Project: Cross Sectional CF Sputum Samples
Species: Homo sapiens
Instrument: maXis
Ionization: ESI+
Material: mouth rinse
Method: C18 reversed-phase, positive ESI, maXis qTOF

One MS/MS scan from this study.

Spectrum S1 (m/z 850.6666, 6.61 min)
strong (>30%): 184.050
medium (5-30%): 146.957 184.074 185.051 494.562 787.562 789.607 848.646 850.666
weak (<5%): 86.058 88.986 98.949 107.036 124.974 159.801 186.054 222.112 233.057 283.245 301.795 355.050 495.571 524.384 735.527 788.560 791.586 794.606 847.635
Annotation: Tentative composition C50H93NO7P+. The call may need more than this one scan. Estimated probability 0.66.
Assigned peaks: m/z 794.606 C46H85NO7P+ (loss of C4H8); m/z 850.666 C50H93NO7P+ precursor
